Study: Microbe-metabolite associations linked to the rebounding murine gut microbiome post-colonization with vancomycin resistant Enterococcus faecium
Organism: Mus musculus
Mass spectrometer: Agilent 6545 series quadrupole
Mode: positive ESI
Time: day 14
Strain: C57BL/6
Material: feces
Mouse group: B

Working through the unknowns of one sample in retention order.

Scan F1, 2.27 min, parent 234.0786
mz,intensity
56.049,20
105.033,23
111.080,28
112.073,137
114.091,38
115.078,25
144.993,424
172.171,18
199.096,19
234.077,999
C7H17NNaO4S+; most likely C7H17NO4S as [M+Na]+. No structure assigned. (p = 0.83).
Ranked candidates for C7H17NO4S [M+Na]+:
- C[N+](C)(CCO)CCCS(=O)(=O)[O-] (0.31)
- other (0.69)
Peak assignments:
- 56.049 C3H6N+
- 105.033 C7H5O+
- 111.080 C7H11O+
- 112.073 C4H11NNaO+
- 114.091 C6H12NO+
- 144.993 C3H6NaO3S+ (C4H11NO lost)
- 234.077 C7H17NNaO4S+ (precursor)

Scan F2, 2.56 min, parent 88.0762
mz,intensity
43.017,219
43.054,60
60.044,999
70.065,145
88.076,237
[M+H]+ of C4H9NO; best candidate, uncertain: N-ethylacetamide, CCNC(C)=O. (p = 0.62).
Ranked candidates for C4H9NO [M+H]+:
- N-ethylacetamide, CCNC(C)=O (0.62)
- other (0.38)
Peak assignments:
- 43.017 C2H3O+ (C2H7N lost)
- 43.054 C3H7+ (CH3NO lost)
- 60.044 C2H6NO+ (C2H4 lost)
- 70.065 C4H8N+ (H2O lost)
- 88.076 C4H10NO+ (precursor)

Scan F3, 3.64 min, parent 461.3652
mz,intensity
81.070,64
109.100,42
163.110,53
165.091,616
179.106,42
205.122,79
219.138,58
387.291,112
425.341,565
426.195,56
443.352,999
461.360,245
C29H49O4+; most likely C29H48O4 as [M+H]+. No structure assigned. (p = 0.74).
Peak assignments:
- 81.070 C6H9+
- 109.100 C8H13+
- 165.091 C10H13O2+
- 179.106 C11H15O2+
- 205.122 C13H17O2+
- 219.138 C14H19O2+
- 425.341 C29H45O2+ (2 H2O lost)
- 443.352 C29H47O3+ (H2O lost)
- 461.360 C29H49O4+ (precursor)

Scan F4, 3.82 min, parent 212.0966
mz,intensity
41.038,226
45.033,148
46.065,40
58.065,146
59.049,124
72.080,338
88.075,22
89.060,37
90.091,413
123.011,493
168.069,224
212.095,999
Composition C7H18NO4S+; not identified further. (p = 1.00).
Ranked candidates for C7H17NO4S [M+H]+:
- C[N+](C)(CCO)CCCS(=O)(=O)[O-] (0.30)
- other (0.70)
Peak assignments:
- 41.038 C3H5+
- 45.033 C2H5O+
- 46.065 C2H8N+
- 58.065 C3H8N+
- 59.049 C3H7O+
- 72.080 C4H10N+
- 88.075 C4H10NO+
- 89.060 C4H9O2+
- 90.091 C4H12NO+
- 123.011 C3H7O3S+ (C4H11NO lost)
- 168.069 C5H14NO3S+ (C2H4O lost)
- 212.095 C7H18NO4S+ (precursor)

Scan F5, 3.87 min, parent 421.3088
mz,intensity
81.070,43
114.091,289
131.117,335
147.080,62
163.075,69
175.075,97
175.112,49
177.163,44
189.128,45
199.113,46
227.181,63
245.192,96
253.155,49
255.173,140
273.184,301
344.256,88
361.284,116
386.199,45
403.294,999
C24H41N2O4+; most likely C24H40N2O4 as [M+H]+. No structure assigned. (p = 0.78).
Peak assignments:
- 81.070 C6H9+
- 114.091 C6H12NO+
- 131.117 C6H15N2O+
- 147.080 C10H11O+
- 163.075 C10H11O2+
- 175.075 C11H11O2+
- 175.112 C12H15O+
- 177.163 C13H21+
- 189.128 C13H17O+
- 253.155 C13H21N2O3+
- 403.294 C24H39N2O3+ (H2O lost)

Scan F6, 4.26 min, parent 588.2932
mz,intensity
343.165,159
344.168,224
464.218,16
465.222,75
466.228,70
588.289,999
C33H39N4O6+; most likely C33H38N4O6 as [M+H]+. No structure assigned. Likely class: Tetrapyrroles and derivatives. The selected precursor is its M+1 isotope peak. (p = 0.92)

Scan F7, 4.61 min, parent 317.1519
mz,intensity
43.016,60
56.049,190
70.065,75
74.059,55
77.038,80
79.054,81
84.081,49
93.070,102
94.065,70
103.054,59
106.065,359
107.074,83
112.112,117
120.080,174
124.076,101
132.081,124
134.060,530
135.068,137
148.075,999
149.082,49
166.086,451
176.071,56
Composition C17H21N2O4+; not identified further. A better scan would help confirm this. (p = 0.97).
Peak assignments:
- 56.049 C3H6N+
- 70.065 C4H8N+
- 74.059 C3H8NO+
- 77.038 C6H5+
- 79.054 C6H7+
- 84.081 C5H10N+
- 93.070 C7H9+
- 94.065 C6H8N+
- 103.054 C8H7+
- 106.065 C7H8N+
- 112.112 C7H14N+
- 120.080 C8H10N+
- 124.076 C7H10NO+
- 132.081 C9H10N+
- 134.060 C8H8NO+
- 135.068 C8H9NO+•
- 148.075 C9H10NO+
- 166.086 C9H12NO2+
- 176.071 C10H10NO2+

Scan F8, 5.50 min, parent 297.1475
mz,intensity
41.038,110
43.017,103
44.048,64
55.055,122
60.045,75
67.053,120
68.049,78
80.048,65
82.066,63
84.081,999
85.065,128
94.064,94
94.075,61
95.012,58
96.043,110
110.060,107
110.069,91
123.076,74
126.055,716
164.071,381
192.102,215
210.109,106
Tentative composition C14H21N2O5+. Likely class: Carboxylic acids and derivatives. (p = 0.69).
Ranked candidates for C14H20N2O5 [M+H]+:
- CC(=O)NC(CCCCn1cc(O)c(=O)cc1C)C(=O)O (in silico) (0.09)
- CC(=O)NC(CCCCn1ccc(=O)c(O)c1C)C(=O)O (in silico) (0.07)
- other (0.84)
Peak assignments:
- 41.038 C3H5+
- 55.055 C4H7+
- 60.045 C2H6NO+
- 68.049 C4H6N+
- 82.066 C5H8N+
- 84.081 C5H10N+
- 85.065 C5H9O+
- 110.060 C6H8NO+
- 123.076 C3H11N2O3+
- 126.055 C6H8NO2+
- 164.071 C9H10NO2+
- 192.102 C11H14NO2+

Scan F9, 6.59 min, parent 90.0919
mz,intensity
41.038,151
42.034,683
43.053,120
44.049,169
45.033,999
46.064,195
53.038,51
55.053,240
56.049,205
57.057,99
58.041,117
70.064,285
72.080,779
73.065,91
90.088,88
[M+H]+ of C4H11NO; best candidate, uncertain: Dimethylethanolamine, CN(C)CCO. (p = 0.57).
Ranked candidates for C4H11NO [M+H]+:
- Dimethylethanolamine, CN(C)CCO (0.57)
- 3-aminobutan-2-ol, CC(N)C(C)O (0.15)
- other (0.28)
Peak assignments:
- 41.038 C3H5+ (CH7NO lost)
- 42.034 C2H4N+ (C2H8O lost)
- 44.049 C2H6N+ (C2H6O lost)
- 45.033 C2H5O+ (C2H7N lost)
- 46.064 C2H8N+ (C2H4O lost)
- 55.053 C4H7+ (H2O + NH3 lost)
- 56.049 C3H6N+ (CH6O lost)
- 72.080 C4H10N+ (H2O lost)
- 73.065 C4H9O+ (NH3 lost)

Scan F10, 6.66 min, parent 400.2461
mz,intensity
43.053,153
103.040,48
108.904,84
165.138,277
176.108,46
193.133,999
C19H34N3O6+; most likely C19H30N2O6 as [M+NH4]+. No structure assigned. A better scan would help confirm this. (p = 0.86).
Peak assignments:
- 43.053 C3H7+
- 103.040 C4H7O3+
- 165.138 C10H17N2+
- 193.133 C11H17N2O+

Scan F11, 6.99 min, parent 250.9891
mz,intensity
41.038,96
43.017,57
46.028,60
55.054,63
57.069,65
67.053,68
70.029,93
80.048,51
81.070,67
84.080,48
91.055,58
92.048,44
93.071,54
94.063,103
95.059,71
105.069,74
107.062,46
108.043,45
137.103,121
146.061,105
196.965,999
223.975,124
No confident match or formula.

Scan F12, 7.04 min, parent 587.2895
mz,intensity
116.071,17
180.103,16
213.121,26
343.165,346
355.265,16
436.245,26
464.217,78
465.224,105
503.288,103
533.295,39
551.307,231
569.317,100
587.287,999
Tentative composition C33H39N4O6+. The call may need more than this one scan. (p = 0.56).
Ranked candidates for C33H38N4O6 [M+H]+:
- C=CC1=C(C)C(=Cc2[nH]c(Cc3[nH]c(CC4NC(=O)C(C)=C4C=C)c(C)c3CCC(=O)O)c(CCC(=O)O)c2C)NC1=O (0.24)
- other (0.76)
Peak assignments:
- 116.071 C5H10NO2+
- 343.165 C19H23N2O4+
- 464.217 C26H30N3O5+
- 465.224 C26H31N3O5+•
- 587.287 C33H39N4O6+ (precursor)

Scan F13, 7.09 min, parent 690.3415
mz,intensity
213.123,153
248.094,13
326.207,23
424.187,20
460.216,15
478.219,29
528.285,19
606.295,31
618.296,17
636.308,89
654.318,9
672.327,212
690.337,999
C30H52N5O11S+; most likely C30H51N5O11S as [M+H]+. No structure assigned. A better scan would help confirm this. (p = 0.85).
Ranked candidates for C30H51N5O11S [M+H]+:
- CSCCC(NCC(=O)C(O)C(O)C(O)CO)C(=O)NC(C)C(=O)NC(CC(C)C)C(=O)N1CCCC1C(=O)N1CCCC1C(=O)O (in silico) (0.16)
- other (0.84)
Peak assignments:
- 213.123 C10H17N2O3+
- 248.094 C10H18NO4S+
- 326.207 C16H28N3O4+
- 528.285 C24H42N5O6S+
- 618.296 C30H44N5O7S+ (H8O4 lost)
- 636.308 C30H46N5O8S+ (3 H2O lost)
- 654.318 C30H48N5O9S+ (2 H2O lost)
- 672.327 C30H50N5O10S+ (H2O lost)
- 690.337 C30H52N5O11S+ (precursor)

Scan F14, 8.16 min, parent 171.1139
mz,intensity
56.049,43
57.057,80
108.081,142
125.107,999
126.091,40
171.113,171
C8H15N2O2+; most likely C8H14N2O2 as [M+H]+. No structure assigned. Likely class: Carboxylic acids and derivatives. (p = 0.88).
Peak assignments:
- 56.049 C3H6N+
- 108.081 C7H10N+ (CH5NO2 lost)
- 125.107 C7H13N2+ (CH2O2 lost)
- 126.091 C7H12NO+ (CH3NO lost)
- 171.113 C8H15N2O2+ (precursor)

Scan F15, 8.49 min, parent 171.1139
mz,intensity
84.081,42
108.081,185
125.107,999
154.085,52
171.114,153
C8H15N2O2+; most likely C8H14N2O2 as [M+H]+. No structure assigned. (p = 0.90).
Peak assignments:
- 84.081 C5H10N+ (C3H5NO2 lost)
- 108.081 C7H10N+ (CH5NO2 lost)
- 125.107 C7H13N2+ (CH2O2 lost)
- 171.114 C8H15N2O2+ (precursor)
